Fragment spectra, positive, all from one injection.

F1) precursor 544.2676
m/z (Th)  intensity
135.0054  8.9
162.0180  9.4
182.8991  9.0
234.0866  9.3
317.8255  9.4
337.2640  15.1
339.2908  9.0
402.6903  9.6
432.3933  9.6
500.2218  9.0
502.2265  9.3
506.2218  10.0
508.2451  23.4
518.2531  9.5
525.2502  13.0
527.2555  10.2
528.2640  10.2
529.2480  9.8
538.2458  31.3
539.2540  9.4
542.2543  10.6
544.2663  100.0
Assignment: Losses from the precursor: 2 H2O to 508.2451. RT 6.5 min.

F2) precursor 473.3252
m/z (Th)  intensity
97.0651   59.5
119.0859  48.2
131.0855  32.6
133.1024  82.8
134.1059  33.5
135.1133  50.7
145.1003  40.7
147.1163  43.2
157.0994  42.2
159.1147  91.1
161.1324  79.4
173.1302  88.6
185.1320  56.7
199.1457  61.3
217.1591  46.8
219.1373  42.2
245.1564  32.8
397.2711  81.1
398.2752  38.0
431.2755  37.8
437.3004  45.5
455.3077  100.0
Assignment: The ion is C29H45O5+. RT 6.5 min.

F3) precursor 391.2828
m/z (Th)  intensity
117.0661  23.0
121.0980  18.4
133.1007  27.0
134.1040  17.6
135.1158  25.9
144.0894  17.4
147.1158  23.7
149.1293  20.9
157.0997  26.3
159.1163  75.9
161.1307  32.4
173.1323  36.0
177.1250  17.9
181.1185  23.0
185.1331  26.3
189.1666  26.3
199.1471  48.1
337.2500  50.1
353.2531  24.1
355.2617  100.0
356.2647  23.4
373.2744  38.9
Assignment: [M+H-H2O]+ of C24H40O5; probably Muricholic acid, CC(CCC(=O)O)C1CCC2C3C(O)C(O)C4CC(O)CCC4(C)C3CCC12C or a near isomer. RT 6.6 min.
Annotated peaks: 373.2744: C24H37O3+ (loss of H2O) | 355.2617: C24H35O2+ (loss of 2 H2O) | 337.2500: C24H33O+ (loss of 3 H2O) | 199.1471: C15H19+ (loss of C9H20O4) | 185.1331: C14H17+ | 173.1323: C13H17+ | 159.1163: C12H15+ | 157.0997: C12H13+ | 147.1158: C11H15+ | 135.1158: C10H15+ | 133.1007: C10H13+
Chance of each structure: Muricholic acid, CC(CCC(=O)O)C1CCC2C3C(O)C(O)C4CC(O)CCC4(C)C3CCC12C as [M+H-H2O]+: 0.42 | CC(CCC(=O)O)C1CCC2C3CC(=O)C4CC(O)CCC4(C)C3CCC12C as [M+H]+: 0.14 | 3a,7k-chenodeoxy-cholic-acid, CC(CCC(=O)O)C1CCC2C3C(=O)CC4CC(O)CCC4(C)C3CCC12C as [M+H]+: 0.13 | 3beta,19-Dihydroxychol-5-en-24-oic Acid, CC(CCC(=O)O)C1CCC2C3CC=C4CC(O)CCC4(CO)C3CCC12C as [M+H]+: 0.04 | something else: 0.27

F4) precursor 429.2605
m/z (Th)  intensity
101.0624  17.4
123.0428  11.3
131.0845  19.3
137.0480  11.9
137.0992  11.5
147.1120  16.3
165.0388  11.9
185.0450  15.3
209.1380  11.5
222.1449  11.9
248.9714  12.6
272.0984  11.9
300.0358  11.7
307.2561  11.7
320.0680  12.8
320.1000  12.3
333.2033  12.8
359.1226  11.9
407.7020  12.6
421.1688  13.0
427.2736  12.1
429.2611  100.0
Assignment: Best ion formula, uncertain: C24H38NaO5+. Another ion of the same compound would help confirm this. RT 6.6 min.

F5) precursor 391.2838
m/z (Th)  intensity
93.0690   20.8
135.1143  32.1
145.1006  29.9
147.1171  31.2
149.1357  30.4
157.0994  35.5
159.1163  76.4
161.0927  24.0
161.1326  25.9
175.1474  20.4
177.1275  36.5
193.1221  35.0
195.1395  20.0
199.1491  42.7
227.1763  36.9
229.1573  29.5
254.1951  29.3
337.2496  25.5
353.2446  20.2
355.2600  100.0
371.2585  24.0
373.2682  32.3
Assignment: [M+H-H2O]+ of C24H40O5; probably Muricholic acid, CC(CCC(=O)O)C1CCC2C3C(O)C(O)C4CC(O)CCC4(C)C3CCC12C or a near isomer. RT 6.6 min.

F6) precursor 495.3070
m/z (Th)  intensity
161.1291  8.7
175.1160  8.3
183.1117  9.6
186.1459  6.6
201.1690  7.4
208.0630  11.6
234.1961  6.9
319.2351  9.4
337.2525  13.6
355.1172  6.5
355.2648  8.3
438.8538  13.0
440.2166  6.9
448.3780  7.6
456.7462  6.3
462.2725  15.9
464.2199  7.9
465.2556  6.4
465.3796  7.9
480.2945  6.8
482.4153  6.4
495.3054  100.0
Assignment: Best ion formula, uncertain: C29H44NaO5+. Another ion of the same compound would help confirm this. RT 6.8 min.

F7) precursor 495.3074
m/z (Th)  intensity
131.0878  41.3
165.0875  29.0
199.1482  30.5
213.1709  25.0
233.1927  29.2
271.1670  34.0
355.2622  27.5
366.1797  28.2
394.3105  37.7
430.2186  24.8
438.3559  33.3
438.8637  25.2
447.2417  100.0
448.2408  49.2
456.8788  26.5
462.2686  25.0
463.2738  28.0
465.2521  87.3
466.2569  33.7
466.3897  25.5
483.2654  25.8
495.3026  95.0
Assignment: Best ion formula, uncertain: C29H44NaO5+. Another ion of the same compound would help confirm this. Some main peaks are unassigned, so the spectrum may be mixed. RT 6.8 min.

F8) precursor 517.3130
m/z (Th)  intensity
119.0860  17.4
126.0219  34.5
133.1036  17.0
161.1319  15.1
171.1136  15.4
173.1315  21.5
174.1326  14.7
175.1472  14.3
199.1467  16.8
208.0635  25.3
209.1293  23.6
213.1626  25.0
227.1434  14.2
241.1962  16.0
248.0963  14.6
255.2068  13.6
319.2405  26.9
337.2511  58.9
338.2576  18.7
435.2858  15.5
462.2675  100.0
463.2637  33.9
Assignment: Best ion formula, uncertain: C30H45O7+. Some main peaks are unassigned, so the spectrum may be mixed. RT 6.9 min.

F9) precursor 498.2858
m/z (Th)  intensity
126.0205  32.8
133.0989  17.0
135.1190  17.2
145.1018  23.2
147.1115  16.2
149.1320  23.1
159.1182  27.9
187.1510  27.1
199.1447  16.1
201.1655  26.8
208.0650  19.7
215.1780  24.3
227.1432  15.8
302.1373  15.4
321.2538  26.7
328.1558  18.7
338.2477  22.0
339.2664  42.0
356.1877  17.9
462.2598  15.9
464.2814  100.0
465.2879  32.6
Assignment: Best ion formula, uncertain: C26H44NO6S+. RT 6.9 min.

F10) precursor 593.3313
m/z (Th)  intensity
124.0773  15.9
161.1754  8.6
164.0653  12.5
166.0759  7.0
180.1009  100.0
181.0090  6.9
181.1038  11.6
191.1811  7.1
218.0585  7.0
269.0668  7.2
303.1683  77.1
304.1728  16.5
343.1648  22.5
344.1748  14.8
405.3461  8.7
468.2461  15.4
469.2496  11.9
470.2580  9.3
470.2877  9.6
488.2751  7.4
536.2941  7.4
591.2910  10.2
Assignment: Likely formula C33H44N4O6 ([M+H]+, ion C33H45N4O6+). Class: Tetrapyrroles and derivatives. RT 6.9 min.
Annotated peaks: 470.2877: C28H40NO5+ (loss of C5H5N3O) | 469.2496: C30H33N2O3+ (loss of C3H12N2O3) | 468.2461: C26H34N3O5+ (loss of C7H11NO) | 344.1748: C22H22N3O+ | 343.1648: C19H23N2O4+ | 303.1683: C17H23N2O3+ | 269.0668: C13H9N4O3+ | 218.0585: C15H8NO+ | 180.1009: C10H14NO2+ | 164.0653: C4H10N3O4+ | 161.1754: C7H21N4+
Chance of each structure for C33H44N4O6 [M+H]+: Urobilinogen, CCC1=C(C)C(Cc2[nH]c(Cc3[nH]c(CC4NC(=O)C(C)=C4CC)c(C)c3CCC(=O)O)c(CCC(=O)O)c2C)NC1=O: 0.47 | CCC1=C(C)C(Cc2[nH]c(Cc3[nH]c(C=C4NC(=O)C(C)C4CC)c(C)c3CCC(=O)O)c(CCC(=O)O)c2C)NC1=O: 0.04 | CCC1=C(C)C(Cc2[nH]c(Cc3[nH]c(CC4NC(=O)C(CC)=C4C)c(C)c3CCC(=O)O)c(CCC(=O)O)c2C)NC1=O: 0.03 | something else: 0.46

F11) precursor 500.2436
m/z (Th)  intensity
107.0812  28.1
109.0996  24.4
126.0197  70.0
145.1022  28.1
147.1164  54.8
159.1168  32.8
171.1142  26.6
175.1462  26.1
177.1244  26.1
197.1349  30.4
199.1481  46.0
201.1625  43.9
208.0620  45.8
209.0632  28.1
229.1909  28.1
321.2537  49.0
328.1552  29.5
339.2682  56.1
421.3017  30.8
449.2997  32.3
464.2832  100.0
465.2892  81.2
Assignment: By mass alone: 159.1168 C12H15+, 147.1164 C11H15+. RT 7.0 min.

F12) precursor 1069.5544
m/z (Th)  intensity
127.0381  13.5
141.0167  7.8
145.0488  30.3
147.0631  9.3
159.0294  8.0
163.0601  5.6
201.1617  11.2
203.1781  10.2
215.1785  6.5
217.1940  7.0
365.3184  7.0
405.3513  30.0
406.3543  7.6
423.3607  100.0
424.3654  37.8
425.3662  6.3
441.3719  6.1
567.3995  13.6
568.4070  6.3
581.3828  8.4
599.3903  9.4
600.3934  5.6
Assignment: [M+H]+ of C54H84O21; probably Soyasaponin bg, CC1=C(O)C(=O)CC(OC2CC(C)(C)CC3C4=CCC5C6(C)CCC(OC7OC(C(=O)O)C(O)C(O)C7OC7OC(CO)C(O)C(O)C7OC7OC(C)C(O)C(O)C7O)C(C)(CO)C6CCC5(C)C4(C)CCC23C)O1 or a near isomer. RT 7.3 min.
Annotated peaks: 599.3903: C36H55O7+ | 441.3719: C30H49O2+ | 423.3607: C30H47O+ | 405.3513: C30H45+ | 365.3184: C27H41+ | 217.1940: C16H25+ | 215.1785: C16H23+ | 203.1781: C15H23+ | 201.1617: C15H21+ | 163.0601: C6H11O5+ | 159.0294: C6H7O5+ | 145.0488: C6H9O4+ | 141.0167: C6H5O4+ | 127.0381: C6H7O3+
Chance of each structure for C54H84O21 [M+H]+: Soyasaponin bg, CC1=C(O)C(=O)CC(OC2CC(C)(C)CC3C4=CCC5C6(C)CCC(OC7OC(C(=O)O)C(O)C(O)C7OC7OC(CO)C(O)C(O)C7OC7OC(C)C(O)C(O)C7O)C(C)(CO)C6CCC5(C)C4(C)CCC23C)O1: 0.71 | something else: 0.29

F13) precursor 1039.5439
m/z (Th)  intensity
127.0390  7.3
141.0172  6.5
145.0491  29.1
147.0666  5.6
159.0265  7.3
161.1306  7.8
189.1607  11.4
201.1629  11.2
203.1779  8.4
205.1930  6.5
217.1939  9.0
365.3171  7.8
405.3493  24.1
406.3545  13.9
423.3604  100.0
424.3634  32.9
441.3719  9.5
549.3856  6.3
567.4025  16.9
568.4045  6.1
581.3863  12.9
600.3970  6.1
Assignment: [M+H]+ of C53H82O20; probably 3-Rha(1-2)Ara(1-2)GluA-22-DDMP Soyasaponenol B (NMR), CC1=C(O)C(=O)CC(OC2CC(C)(C)CC3C4=CCC5C6(C)CCC(OC7OC(C(=O)O)C(O)C(O)C7OC7OCC(O)C(O)C7OC7OC(C)C(O)C(O)C7O)C(C)(CO)C6CCC5(C)C4(C)CCC23C)O1 or a near isomer. RT 7.4 min.
Annotated peaks: 581.3863: C29H57O11+ | 441.3719: C30H49O2+ | 423.3604: C30H47O+ | 405.3493: C30H45+ | 365.3171: C27H41+ | 217.1939: C16H25+ | 205.1930: C15H25+ | 203.1779: C15H23+ | 201.1629: C15H21+ | 145.0491: C6H9O4+ | 141.0172: C6H5O4+ | 127.0390: C6H7O3+
Chance of each structure for C53H82O20 [M+H]+: 3-Rha(1-2)Ara(1-2)GluA-22-DDMP Soyasaponenol B (NMR), CC1=C(O)C(=O)CC(OC2CC(C)(C)CC3C4=CCC5C6(C)CCC(OC7OC(C(=O)O)C(O)C(O)C7OC7OCC(O)C(O)C7OC7OC(C)C(O)C(O)C7O)C(C)(CO)C6CCC5(C)C4(C)CCC23C)O1: 0.78 | something else: 0.22

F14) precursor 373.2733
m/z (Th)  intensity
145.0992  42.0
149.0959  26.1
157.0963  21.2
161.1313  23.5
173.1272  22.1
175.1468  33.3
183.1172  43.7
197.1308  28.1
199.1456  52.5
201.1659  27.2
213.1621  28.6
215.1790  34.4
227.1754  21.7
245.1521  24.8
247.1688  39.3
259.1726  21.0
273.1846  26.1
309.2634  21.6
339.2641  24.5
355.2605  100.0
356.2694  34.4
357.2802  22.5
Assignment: The ion is C24H37O3+. RT 7.4 min.

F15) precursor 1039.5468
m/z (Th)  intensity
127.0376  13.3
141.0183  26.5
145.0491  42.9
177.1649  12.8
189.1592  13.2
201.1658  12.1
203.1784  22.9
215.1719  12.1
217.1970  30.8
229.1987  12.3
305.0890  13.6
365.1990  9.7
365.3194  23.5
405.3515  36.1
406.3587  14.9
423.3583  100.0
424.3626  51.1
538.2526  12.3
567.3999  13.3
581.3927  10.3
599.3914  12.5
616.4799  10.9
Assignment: [M+H]+ of C53H82O20; probably 3-Rha(1-2)Ara(1-2)GluA-22-DDMP Soyasaponenol B (NMR), CC1=C(O)C(=O)CC(OC2CC(C)(C)CC3C4=CCC5C6(C)CCC(OC7OC(C(=O)O)C(O)C(O)C7OC7OCC(O)C(O)C7OC7OC(C)C(O)C(O)C7O)C(C)(CO)C6CCC5(C)C4(C)CCC23C)O1 or a near isomer. RT 7.5 min.
Annotated peaks: 616.4799: C42H64O3+• | 599.3914: C36H55O7+ | 423.3583: C30H47O+ | 406.3587: C30H46+• | 405.3515: C30H45+ | 365.3194: C27H41+ | 203.1784: C15H23+ | 145.0491: C6H9O4+ | 141.0183: C6H5O4+ | 127.0376: C6H7O3+
Chance of each structure for C53H82O20 [M+H]+: 3-Rha(1-2)Ara(1-2)GluA-22-DDMP Soyasaponenol B (NMR), CC1=C(O)C(=O)CC(OC2CC(C)(C)CC3C4=CCC5C6(C)CCC(OC7OC(C(=O)O)C(O)C(O)C7OC7OCC(O)C(O)C7OC7OC(C)C(O)C(O)C7O)C(C)(CO)C6CCC5(C)C4(C)CCC23C)O1: 0.74 | something else: 0.26

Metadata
Acquired on: maXis
Preparation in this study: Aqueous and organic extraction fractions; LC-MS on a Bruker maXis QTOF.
Run type: pooled QC
Project: Mouse dataset
Tags: Mouse
Accession: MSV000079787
